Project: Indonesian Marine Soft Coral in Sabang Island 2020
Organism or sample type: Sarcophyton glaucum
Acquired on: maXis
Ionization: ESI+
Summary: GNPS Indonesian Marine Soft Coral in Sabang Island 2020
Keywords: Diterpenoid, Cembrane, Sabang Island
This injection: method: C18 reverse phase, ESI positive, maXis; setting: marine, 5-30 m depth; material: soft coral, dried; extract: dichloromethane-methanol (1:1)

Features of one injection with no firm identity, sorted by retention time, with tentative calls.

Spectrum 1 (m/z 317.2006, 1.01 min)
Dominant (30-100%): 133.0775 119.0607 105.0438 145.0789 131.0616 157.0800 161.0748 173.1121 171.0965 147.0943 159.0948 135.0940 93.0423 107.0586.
Low-mass fragments fit 119.0607 C7H7N2+. No formula scored well. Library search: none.

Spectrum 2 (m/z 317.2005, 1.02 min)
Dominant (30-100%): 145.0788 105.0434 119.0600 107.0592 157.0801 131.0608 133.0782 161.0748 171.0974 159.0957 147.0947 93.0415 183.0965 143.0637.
Low-mass fragments fit 131.0608 C8H7N2+, 119.0600 C7H7N2+. No formula scored well. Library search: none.

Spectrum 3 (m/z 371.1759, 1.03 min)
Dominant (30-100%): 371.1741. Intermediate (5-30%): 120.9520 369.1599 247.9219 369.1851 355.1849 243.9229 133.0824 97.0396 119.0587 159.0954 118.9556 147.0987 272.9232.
Tentative composition C24H23N2O2+. Another ion of the same compound would help confirm this.

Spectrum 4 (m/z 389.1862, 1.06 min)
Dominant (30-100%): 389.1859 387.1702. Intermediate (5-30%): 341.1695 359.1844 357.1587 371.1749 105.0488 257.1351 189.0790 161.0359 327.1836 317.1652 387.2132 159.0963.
Tentative composition C24H25N2O3+. A better scan would help confirm this.

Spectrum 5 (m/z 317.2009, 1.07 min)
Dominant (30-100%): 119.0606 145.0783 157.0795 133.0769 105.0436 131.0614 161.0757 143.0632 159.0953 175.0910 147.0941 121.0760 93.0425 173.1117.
Low-mass fragments fit 121.0760 C7H9N2+, 119.0606 C7H7N2+. No formula scored well. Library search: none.

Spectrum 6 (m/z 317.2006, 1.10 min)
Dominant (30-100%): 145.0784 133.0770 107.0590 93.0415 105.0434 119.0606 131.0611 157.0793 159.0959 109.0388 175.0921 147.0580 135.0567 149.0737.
Low-mass fragments fit 119.0606 C7H7N2+. No formula scored well. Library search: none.

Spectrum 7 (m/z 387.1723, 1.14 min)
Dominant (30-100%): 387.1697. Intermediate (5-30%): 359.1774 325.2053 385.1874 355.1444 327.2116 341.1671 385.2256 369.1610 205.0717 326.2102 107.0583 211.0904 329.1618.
Tentative composition C21H24FN2O4+.

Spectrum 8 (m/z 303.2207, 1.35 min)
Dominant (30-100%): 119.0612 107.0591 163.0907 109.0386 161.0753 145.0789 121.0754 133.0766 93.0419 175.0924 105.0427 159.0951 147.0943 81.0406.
No formula scored well. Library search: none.

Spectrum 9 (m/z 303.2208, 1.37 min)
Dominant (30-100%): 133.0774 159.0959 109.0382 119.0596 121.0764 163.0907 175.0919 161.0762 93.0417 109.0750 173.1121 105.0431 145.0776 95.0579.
No formula scored well. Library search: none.

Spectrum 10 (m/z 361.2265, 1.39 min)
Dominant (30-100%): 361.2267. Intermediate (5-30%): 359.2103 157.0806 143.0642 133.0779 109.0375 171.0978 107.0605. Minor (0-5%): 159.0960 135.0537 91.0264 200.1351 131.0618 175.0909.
Low-mass fragments fit 107.0605 C6H7N2+. No formula scored well. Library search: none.

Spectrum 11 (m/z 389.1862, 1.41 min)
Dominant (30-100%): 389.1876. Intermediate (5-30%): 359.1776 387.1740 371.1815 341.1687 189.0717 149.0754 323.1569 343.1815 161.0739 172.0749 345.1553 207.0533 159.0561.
No formula scored well. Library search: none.

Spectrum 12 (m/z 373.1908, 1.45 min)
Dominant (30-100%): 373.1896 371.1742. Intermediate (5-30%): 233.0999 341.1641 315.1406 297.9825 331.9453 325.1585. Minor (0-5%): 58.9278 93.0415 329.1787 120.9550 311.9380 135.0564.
Neutral losses: CH4O to 341.1641. No formula scored well. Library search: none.

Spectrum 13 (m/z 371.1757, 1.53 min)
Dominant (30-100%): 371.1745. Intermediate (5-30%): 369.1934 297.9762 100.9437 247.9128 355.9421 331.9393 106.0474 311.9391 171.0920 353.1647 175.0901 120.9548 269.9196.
Neutral losses: H2O to 353.1647. Low-mass fragments fit 171.0920 C11H11N2+. No formula scored well. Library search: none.

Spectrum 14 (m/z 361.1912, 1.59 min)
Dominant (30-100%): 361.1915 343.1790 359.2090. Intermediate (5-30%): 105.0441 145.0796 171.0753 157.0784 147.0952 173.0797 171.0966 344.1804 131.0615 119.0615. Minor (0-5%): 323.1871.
Neutral losses: H2O to 343.1790. No formula scored well. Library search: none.

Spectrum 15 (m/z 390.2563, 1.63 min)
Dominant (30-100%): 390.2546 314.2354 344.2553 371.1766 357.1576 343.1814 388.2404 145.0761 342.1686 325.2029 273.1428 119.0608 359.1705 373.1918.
Low-mass fragments fit 119.0608 C7H7N2+. No formula scored well. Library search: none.

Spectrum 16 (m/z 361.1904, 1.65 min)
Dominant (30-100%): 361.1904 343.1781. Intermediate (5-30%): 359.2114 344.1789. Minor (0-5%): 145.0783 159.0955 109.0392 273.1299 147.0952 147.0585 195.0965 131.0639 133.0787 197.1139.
Neutral losses: H2O to 343.1781. Low-mass fragments fit 109.0392 C5H5N2O+. No formula scored well. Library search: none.

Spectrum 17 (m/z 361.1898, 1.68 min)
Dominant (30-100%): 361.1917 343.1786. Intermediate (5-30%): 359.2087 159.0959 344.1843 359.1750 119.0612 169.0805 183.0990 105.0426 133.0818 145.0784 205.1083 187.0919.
Neutral losses: H2O to 343.1786. No formula scored well. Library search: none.

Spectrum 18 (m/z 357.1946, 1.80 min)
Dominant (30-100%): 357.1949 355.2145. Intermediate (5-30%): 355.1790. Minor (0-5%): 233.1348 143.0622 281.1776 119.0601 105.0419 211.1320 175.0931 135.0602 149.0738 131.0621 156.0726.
Low-mass fragments fit 119.0601 C7H7N2+. No formula scored well. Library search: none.

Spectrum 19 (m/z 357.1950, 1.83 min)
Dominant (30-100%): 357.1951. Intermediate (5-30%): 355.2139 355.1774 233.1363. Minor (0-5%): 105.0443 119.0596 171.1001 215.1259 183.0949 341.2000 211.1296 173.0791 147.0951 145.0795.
Low-mass fragments fit 105.0443 C6H5N2+. No formula scored well. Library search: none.

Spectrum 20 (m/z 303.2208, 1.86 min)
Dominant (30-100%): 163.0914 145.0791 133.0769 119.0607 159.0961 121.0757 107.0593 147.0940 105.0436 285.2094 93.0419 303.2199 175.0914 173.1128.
Neutral losses: H2O to 285.2094. No formula scored well. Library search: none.

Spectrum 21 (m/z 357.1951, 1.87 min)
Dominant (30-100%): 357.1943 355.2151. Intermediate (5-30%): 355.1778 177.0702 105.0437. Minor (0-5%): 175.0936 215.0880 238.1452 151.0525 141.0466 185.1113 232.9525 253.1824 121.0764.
Low-mass fragments fit 121.0764 C7H9N2+. No formula scored well. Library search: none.

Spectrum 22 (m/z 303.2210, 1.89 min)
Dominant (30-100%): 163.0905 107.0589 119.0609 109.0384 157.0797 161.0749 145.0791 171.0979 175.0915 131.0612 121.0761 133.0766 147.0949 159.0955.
No formula scored well. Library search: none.

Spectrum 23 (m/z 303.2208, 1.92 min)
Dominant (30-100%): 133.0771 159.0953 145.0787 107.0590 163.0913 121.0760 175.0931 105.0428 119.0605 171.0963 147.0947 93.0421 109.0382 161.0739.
No formula scored well. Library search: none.

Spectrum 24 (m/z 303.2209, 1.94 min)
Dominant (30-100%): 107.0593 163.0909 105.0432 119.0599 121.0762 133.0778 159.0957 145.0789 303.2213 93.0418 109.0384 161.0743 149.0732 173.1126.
No formula scored well. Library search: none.

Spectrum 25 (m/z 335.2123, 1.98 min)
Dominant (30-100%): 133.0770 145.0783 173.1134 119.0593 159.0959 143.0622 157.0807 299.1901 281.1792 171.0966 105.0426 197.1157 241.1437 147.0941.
Neutral losses: 2 H2O to 299.1901, 3 H2O to 281.1792. No formula scored well. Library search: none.

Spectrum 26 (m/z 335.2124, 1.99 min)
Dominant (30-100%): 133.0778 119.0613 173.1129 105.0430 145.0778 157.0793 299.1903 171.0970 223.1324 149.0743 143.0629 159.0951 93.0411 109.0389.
Neutral losses: 2 H2O to 299.1903. No formula scored well. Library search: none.

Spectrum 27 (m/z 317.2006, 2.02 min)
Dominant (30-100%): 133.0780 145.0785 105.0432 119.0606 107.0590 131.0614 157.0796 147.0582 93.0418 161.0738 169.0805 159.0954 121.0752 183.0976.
Low-mass fragments fit 119.0606 C7H7N2+. No formula scored well. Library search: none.

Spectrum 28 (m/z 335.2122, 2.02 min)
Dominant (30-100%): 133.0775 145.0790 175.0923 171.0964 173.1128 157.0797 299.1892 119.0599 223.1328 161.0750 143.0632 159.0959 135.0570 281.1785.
Neutral losses: 2 H2O to 299.1892. Low-mass fragments fit 119.0599 C7H7N2+. No formula scored well. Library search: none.

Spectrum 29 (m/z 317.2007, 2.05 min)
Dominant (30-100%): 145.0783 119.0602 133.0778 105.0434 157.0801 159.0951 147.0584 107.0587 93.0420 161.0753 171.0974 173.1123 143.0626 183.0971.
Low-mass fragments fit 119.0602 C7H7N2+. No formula scored well. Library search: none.
